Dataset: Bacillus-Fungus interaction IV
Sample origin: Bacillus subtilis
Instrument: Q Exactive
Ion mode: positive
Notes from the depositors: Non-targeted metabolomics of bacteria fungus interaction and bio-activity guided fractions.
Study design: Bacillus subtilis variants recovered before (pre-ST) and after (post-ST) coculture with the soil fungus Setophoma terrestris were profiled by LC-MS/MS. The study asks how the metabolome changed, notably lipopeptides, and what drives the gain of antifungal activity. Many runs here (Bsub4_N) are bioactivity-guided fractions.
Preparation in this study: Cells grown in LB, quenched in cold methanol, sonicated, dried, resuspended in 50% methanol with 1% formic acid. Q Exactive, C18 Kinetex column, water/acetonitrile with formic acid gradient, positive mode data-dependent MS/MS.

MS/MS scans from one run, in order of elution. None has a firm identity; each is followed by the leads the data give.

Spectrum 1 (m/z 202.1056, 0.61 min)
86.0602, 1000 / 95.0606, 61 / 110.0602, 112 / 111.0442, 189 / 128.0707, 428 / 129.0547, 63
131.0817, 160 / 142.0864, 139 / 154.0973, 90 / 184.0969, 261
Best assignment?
Low-mass fragments fit 154.0973 C7H12N3O+, 142.0864 C7H12NO2+, 131.0817 C5H11N2O2+, 129.0547 C6H9O3+, 128.0707 C6H10NO2+, 111.0442 C6H7O2+, 110.0602 C6H8NO+, 95.0606 C5H7N2+, 86.0602 C4H8NO+.

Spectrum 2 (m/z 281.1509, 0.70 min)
84.0808, 75 C5H10N+ / 86.0966, 69 C5H12N+ / 109.0761, 259 C6H9N2+ / 120.0809, 1000 C8H10N+ / 133.0762, 389 C8H9N2+ / 136.0758, 331 C8H10NO+
168.1133, 301 / 182.0812, 147 C9H12NO3+ (loss of C5H9NO) / 263.1516, 120 / 281.1507, 539 C14H21N2O4+ (precursor)
Best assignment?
Ion C14H21N2O4+, likely [M+H]+ of C14H20N2O4; structure open. A better scan would help confirm this.
Ranked candidates for C14H20N2O4 [M+H]+: 9% Val-Tyr, CC(C)C(N)C(=O)NC(Cc1ccc(O)cc1)C(=O)O | 6% 2-(5-aminopentanoylamino)-3-(4-hydroxyphenyl)propanoic acid, NCCCCC(=O)NC(Cc1ccc(O)cc1)C(=O)O | 4% Tyrosyl-Valine, CC(C)C(NC(=O)C(N)Cc1ccc(O)cc1)C(=O)O | 81% something else

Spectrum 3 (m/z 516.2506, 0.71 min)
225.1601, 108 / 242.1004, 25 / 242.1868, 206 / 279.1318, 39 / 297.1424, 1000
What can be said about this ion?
Tentative composition C21H35N6O9+. What was isolated is the M+1 isotope of that ion.

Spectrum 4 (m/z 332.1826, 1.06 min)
84.0810, 675 C5H10N+ / 86.0967, 803 C5H12N+ / 128.1072, 854 C7H14NO+ / 129.1026, 833 C6H13N2O+ / 149.0600, 1000 C9H9O2+ / 175.1083, 216 C7H15N2O3+
187.1080, 244 C8H15N2O3+ / 195.1131, 206 C10H15N2O2+ / 233.1140, 318 C9H17N2O5+ (loss of C5H9NO) / 296.1610, 246 C14H22N3O4+ (loss of 2 H2O)
What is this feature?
Tentative composition C14H26N3O6+.

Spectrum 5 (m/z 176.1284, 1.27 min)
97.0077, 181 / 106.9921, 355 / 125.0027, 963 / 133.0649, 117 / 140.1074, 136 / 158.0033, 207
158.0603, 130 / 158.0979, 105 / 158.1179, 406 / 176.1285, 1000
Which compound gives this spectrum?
Ion C8H18NO3+, likely [M+H]+ of C8H17NO3; structure open. Much of the strong signal is not assigned to this ion.

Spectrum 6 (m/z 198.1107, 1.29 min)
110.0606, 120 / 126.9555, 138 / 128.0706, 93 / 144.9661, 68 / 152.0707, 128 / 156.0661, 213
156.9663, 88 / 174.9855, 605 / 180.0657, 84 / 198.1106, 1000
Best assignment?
Composition C8H17NNaO3+; not identified further. This ion alone may not settle the call.

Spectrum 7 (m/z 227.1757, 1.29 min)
83.0857, 45 C6H11+ / 86.0968, 37 / 100.1123, 1000 C6H14N+ / 125.0712, 205 C6H9N2O+ / 153.0661, 45 / 181.1338, 64 C10H17N2O+ (loss of C2H6O)
191.1184, 24 / 209.1290, 322 / 209.1650, 300 C12H21N2O+ (loss of H2O) / 227.1757, 466 C12H23N2O2+ (precursor)
What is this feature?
Ion C12H23N2O2+, likely [M+H]+ of C12H22N2O2; structure open.
Ranked candidates for C12H22N2O2 [M+H]+: 25% 1,8-diazacyclotetradecane-2,7-dione, O=C1CCCCC(=O)NCCCCCCN1 | 75% something else

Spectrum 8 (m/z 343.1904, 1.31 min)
105.0337, 80 C7H5O+ / 130.0655, 170 C9H8N+ / 153.0662, 120 C7H9N2O2+ / 155.0820, 191 C7H11N2O2+ / 163.0756, 68 C10H11O2+ / 170.0601, 73 C11H8NO+
283.1559, 57 C16H19N4O+ (loss of CH4N2O) / 284.1397, 563 C16H18N3O2+ (loss of CH5N3) / 326.1626, 152 C17H20N5O2+ (loss of NH3) / 343.1884, 1000 C17H23N6O2+ (precursor)
Which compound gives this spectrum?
Tentatively NC(N)=NCCCC1NC(=O)C(Cc2c[nH]c3ccccc23)NC1=O or a related isomer (C17H22N6O2, [M+H]+). Likely class: Indoles and derivatives.
Ranked candidates for C17H22N6O2 [M+H]+: 54% NC(N)=NCCCC1NC(=O)C(Cc2c[nH]c3ccccc23)NC1=O | 46% something else

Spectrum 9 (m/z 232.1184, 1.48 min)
84.0446, 417 C4H6NO+ / 85.0649, 70 C5H9O+ / 95.0492, 83 C6H7O+ / 102.0551, 285 C4H8NO2+ / 130.0500, 1000 C5H8NO3+ / 141.0546, 73 C7H9O3+ (loss of C3H9NO2)
148.0605, 934 C5H10NO4+ (loss of C5H8O) / 177.0551, 59 / 186.1125, 46 C9H16NO3+ (loss of CH2O2) / 232.1179, 58 C10H18NO5+ (precursor)
What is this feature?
Ion C10H18NO5+, likely [M+H]+ of C10H17NO5; structure open. Likely class: Carboxylic acids and derivatives.
Ranked candidates for C10H17NO5 [M+H]+: 14% CC(C)CC(=O)NC(CCC(=O)O)C(=O)O | 4% Glu-C5:0, CCCCC(=O)NC(CCC(=O)O)C(=O)O (in silico) | 82% something else

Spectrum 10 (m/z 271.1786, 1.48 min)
84.0809, 45 C5H10N+ / 103.0544, 38 C8H7+ / 112.0759, 213 C6H10NO+ / 112.0872, 170 C5H10N3+ / 158.0926, 35 C6H12N3O2+ / 208.1441, 35 C11H18N3O+ (loss of CH5NO2)
225.1732, 79 / 228.1710, 128 C11H22N3O2+ (loss of HNCO) / 254.1500, 53 C12H20N3O3+ (loss of NH3) / 271.1772, 1000 C12H23N4O3+ (precursor)
Best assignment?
Tentative composition C12H23N4O3+.

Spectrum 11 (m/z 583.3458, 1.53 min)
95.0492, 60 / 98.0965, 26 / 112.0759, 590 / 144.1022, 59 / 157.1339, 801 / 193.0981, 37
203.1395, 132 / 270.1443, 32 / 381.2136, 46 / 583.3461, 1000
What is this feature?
Low-mass fragments fit 157.1339 C8H17N2O+, 144.1022 C7H14NO2+, 112.0759 C6H10NO+, 95.0492 C6H7O+. Ranked ion formulas (unconfirmed): C27H47N6O8+ (score 0.23, explains 96%).

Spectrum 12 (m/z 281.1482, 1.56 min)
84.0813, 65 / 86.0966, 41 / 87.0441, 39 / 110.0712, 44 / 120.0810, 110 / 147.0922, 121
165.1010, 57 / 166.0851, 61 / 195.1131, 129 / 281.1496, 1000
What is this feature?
Low-mass fragments fit 147.0922 C9H11N2+, 120.0810 C8H10N+, 110.0712 C5H8N3+, 87.0441 C4H7O2+, 86.0966 C5H12N+, 84.0813 C5H10N+. Commonly read as 120.0810 (phenylalanine immonium), 110.0712 (histidine immonium), 86.0966 (leucine or isoleucine immonium), though other structures fit.

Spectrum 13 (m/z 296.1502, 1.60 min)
136.0757, 74 C8H10NO+ / 137.0792, 75 / 152.1069, 69 C9H14NO+ / 191.1190, 90 / 192.1025, 109 C11H14NO2+ / 210.1125, 89 C11H16NO3+ (loss of C4H6O2)
234.1491, 294 C14H20NO2+ (loss of CH2O3) / 252.1587, 63 C14H22NO3+ (loss of CO2) / 278.1433, 215 / 296.1499, 1000 C15H22NO5+ (precursor)
Best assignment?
Ion C15H22NO5+, likely [M+H]+ of C15H21NO5; structure open.

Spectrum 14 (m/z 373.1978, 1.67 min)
84.0810, 931 C5H10N+ / 86.0966, 433 C5H12N+ / 129.1021, 264 C6H13N2O+ / 130.0865, 354 C6H12NO2+ / 136.0760, 398 C8H10NO+ / 147.1129, 399 C6H15N2O2+
151.0757, 573 C9H11O2+ / 165.0548, 417 C9H9O3+ / 182.0814, 938 C9H12NO3+ / 183.1018, 1000 C10H15O3+
Annotation?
Tentative composition C17H29N2O7+. This ion alone may not settle the call.

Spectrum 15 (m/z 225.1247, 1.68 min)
84.0446, 439 C4H6NO+ / 86.0966, 1000 C5H12N+ / 121.0649, 837 C8H9O+ / 129.0659, 329 C5H9N2O2+ (loss of C6H8O) / 138.0914, 330 C8H12NO+ (loss of C3H5NO2) / 179.1181, 928 C10H15N2O+ (loss of CH2O2)
180.1020, 547 C10H14NO2+ (loss of CH3NO) / 197.1288, 523 C10H17N2O2+ (loss of CO) / 207.1124, 290 C11H15N2O2+ (loss of H2O) / 225.1253, 450 C11H17N2O3+ (precursor)
What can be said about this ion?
Ion C11H17N2O3+, likely [M+H]+ of C11H16N2O3; structure open.
